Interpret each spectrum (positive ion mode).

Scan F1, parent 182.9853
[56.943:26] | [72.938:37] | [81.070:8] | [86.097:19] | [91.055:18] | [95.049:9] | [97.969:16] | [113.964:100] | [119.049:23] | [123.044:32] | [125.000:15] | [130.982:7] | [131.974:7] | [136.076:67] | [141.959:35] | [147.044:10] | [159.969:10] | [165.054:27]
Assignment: Reads as inorganic or metal-containing ion. RT 27 s.

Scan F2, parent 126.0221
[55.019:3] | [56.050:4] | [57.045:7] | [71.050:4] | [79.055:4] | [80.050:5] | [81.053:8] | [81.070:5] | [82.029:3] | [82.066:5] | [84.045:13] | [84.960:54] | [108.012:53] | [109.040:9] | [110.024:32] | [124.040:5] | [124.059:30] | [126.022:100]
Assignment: The ion is C2H8NO3S+. RT 27 s.

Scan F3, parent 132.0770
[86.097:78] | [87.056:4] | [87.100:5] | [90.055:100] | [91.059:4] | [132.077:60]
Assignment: [M+H]+ of C4H9N3O2, probably Creatine, CN(CC(=O)O)C(=N)N. RT 27 s.
Fragment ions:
87.056: C3H7N2O+ (CH3NO lost)
90.055: C3H8NO2+ (CH2N2 lost)
132.077: C4H10N3O2+ (precursor)
Possible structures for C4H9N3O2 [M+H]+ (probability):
Creatine, CN(CC(=O)O)C(=N)N, p=0.88
other, p=0.12

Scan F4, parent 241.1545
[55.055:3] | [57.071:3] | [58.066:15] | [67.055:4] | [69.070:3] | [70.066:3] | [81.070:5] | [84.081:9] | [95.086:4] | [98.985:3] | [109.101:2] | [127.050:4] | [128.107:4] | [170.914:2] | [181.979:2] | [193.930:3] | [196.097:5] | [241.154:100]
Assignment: Ion formula probably C12H21N2O3+. This scan alone may not settle the call. RT 28 s.
Fragment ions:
55.055: C4H7+
57.071: C4H9+
58.066: C3H8N+
67.055: C5H7+
69.070: C5H9+
70.066: C4H8N+
81.070: C6H9+
84.081: C5H10N+
95.086: C7H11+
109.101: C8H13+
127.050: C5H7N2O2+
128.107: C7H14NO+
196.097: C10H14NO3+ (C2H7N lost)
241.154: C12H21N2O3+ (precursor)

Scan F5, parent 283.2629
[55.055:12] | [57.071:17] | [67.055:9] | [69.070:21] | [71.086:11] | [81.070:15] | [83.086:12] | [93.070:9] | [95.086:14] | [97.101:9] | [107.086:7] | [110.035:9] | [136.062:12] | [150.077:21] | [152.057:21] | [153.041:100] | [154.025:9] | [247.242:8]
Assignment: The ion is C18H35O2+. Much of the strong signal is not assigned to this ion. RT 29 s.

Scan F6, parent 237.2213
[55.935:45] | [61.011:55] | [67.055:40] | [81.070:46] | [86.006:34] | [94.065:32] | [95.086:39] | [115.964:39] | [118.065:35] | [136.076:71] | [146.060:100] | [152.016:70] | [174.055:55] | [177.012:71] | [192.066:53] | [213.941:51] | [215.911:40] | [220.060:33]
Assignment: The ion is C16H29O+. This scan alone may not settle the call. Much of the strong signal is not assigned to this ion. RT 30 s.

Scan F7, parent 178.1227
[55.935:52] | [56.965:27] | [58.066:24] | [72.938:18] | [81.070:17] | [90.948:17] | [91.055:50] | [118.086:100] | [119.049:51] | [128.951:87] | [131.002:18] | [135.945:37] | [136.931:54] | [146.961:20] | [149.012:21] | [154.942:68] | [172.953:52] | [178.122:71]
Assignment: The ion is C11H16NO+. This scan alone may not settle the call. Much of the strong signal is not assigned to this ion. RT 34 s.

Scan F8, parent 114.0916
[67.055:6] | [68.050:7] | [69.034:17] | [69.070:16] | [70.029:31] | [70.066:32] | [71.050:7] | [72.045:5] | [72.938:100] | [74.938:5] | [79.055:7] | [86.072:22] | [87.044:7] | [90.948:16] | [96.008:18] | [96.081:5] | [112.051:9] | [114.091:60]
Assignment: C6H12NO+; most likely C6H11NO as [M+H]+. No structure assigned. RT 34 s.

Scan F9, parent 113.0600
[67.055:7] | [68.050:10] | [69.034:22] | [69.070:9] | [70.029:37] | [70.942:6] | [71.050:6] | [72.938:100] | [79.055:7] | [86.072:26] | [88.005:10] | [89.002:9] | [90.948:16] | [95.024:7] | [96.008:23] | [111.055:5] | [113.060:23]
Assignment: The ion is C6H9O2+. May be an in-source fragment. Much of the strong signal is not assigned to this ion. RT 34 s.

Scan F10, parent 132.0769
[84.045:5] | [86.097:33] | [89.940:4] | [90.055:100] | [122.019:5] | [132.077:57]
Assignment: [M+H]+ of C4H9N3O2, probably Creatine, CN(CC(=O)O)C(=N)N. RT 38 s.
Fragment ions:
90.055: C3H8NO2+ (CH2N2 lost)
132.077: C4H10N3O2+ (precursor)
Possible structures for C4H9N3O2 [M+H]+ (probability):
Creatine, CN(CC(=O)O)C(=N)N, p=0.80
other, p=0.20

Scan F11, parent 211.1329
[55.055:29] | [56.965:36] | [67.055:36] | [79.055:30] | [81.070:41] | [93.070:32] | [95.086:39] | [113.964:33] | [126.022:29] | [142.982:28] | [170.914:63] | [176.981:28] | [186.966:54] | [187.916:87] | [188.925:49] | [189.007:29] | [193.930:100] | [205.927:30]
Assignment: Small ions: 95.086 C7H11+, 93.070 C7H9+, 81.070 C6H9+, 79.055 C6H7+, 67.055 C5H7+, 55.055 C4H7+. No formula scored well. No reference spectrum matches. RT 38 s.

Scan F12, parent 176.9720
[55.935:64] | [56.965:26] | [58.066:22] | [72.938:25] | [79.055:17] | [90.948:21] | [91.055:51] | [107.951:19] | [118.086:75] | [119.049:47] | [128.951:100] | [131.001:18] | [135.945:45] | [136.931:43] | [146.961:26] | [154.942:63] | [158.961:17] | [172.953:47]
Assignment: Probably not a sample metabolite as such: iron adduct ion, FeC4H6N2ONa+. RT 38 s.

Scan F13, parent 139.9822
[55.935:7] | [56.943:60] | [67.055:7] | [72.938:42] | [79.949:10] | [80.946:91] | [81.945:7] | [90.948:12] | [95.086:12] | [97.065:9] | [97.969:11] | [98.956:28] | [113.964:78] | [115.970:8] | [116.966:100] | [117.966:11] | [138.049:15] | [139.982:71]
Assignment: Reads as inorganic or metal-containing ion. RT 39 s.

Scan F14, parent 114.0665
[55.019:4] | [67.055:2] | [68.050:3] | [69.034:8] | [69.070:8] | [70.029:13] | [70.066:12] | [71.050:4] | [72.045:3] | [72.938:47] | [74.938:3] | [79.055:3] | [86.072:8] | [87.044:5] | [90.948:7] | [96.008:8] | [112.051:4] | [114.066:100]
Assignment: Ion formula probably C4H8N3O+. This scan alone may not settle the call. RT 40 s.

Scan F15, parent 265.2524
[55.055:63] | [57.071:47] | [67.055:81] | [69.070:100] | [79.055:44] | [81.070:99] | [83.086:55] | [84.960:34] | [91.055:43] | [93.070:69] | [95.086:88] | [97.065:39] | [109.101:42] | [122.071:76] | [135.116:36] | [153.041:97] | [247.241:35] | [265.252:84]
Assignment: Small ions: 135.116 C10H15+, 109.101 C8H13+, 97.065 C6H9O+, 95.086 C7H11+, 93.070 C7H9+, 83.086 C6H11+, 81.070 C6H9+, 79.055 C6H7+, 69.070 C5H9+, 67.055 C5H7+, 57.071 C4H9+, 55.055 C4H7+. No formula scored well. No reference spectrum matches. RT 41 s.

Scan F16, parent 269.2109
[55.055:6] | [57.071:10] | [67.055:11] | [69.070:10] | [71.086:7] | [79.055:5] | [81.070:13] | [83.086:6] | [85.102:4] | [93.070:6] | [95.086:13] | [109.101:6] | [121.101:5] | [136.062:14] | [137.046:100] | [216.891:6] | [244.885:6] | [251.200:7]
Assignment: The ion is C16H29O3+. Much of the strong signal is not assigned to this ion. RT 41 s.

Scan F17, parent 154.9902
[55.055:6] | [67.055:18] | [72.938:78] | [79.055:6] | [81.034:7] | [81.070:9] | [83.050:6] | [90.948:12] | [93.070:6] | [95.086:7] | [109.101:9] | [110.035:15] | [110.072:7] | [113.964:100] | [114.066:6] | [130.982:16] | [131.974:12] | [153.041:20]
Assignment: Probably not a sample metabolite as such: iron adduct ion, FeC4H7N2O+. RT 42 s.

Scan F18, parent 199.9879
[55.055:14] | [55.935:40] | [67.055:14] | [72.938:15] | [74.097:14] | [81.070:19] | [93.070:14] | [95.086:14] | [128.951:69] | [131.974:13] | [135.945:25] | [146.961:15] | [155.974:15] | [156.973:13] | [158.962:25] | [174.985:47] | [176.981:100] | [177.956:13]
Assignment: Reads as inorganic or metal-containing ion. RT 42 s.

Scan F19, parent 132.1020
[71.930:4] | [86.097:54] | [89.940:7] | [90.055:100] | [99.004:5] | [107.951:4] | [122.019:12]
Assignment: C6H14NO2+; most likely C6H13NO2 as [M+H]+. No structure assigned. This scan alone may not settle the call. RT 42 s.
Fragment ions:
86.097: C5H12N+ (CH2O2 lost)
90.055: C3H8NO2+ (C3H6 lost)
Possible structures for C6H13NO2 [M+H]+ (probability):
Leucine, CC(C)CC(N)C(=O)O, p=0.10
2-(propan-2-ylamino)propanoic acid, CC(C)NC(C)C(=O)O, p=0.03
other, p=0.87

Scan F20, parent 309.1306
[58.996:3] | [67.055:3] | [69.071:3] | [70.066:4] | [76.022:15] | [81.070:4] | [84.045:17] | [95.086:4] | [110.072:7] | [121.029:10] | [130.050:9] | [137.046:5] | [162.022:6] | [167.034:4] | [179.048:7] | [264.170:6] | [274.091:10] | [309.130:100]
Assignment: Small ions: 130.050 C5H8NO3+, 110.072 C5H8N3+, 95.086 C7H11+, 84.045 C4H6NO+, 81.070 C6H9+, 70.066 C4H8N+, 69.071 C5H9+, 67.055 C5H7+. Possible markers: 110.072 (histidine immonium), 84.045 (glutamate or glutamine fragment), 70.066 (proline immonium). No formula scored well. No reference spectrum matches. RT 43 s.

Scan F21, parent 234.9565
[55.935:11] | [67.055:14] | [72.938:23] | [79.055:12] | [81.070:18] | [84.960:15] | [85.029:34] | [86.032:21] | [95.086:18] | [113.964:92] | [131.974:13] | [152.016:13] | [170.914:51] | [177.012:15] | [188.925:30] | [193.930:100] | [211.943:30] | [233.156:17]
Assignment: Reads as inorganic or metal-containing ion. RT 43 s.

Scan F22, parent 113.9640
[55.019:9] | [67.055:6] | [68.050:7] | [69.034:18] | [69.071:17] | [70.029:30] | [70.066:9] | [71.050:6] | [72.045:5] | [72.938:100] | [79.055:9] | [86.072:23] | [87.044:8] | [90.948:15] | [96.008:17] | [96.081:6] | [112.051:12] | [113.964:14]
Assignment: No formula scored well. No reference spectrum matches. RT 43 s.

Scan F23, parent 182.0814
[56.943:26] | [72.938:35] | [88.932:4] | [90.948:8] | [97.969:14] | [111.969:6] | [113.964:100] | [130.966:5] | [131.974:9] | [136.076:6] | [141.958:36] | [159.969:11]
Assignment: The ion is C9H12NO3+. This scan alone may not settle the call. Much of the strong signal is not assigned to this ion. RT 43 s.

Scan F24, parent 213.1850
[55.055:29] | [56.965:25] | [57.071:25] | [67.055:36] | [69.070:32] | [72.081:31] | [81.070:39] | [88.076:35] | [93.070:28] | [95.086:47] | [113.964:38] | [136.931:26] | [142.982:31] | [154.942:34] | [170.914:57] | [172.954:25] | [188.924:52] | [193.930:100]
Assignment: Small ions: 95.086 C7H11+, 81.070 C6H9+, 69.070 C5H9+, 67.055 C5H7+, 57.071 C4H9+, 55.055 C4H7+. No formula scored well. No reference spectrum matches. RT 43 s.

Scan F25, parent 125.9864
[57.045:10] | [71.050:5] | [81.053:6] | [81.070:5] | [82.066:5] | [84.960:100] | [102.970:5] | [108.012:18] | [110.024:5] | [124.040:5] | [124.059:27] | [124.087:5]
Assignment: No formula scored well. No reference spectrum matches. RT 44 s.

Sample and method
Instrument: Q Exactive
Sample: run type: pooled QC; method: C8 column, positive mode, Q Exactive
Dataset: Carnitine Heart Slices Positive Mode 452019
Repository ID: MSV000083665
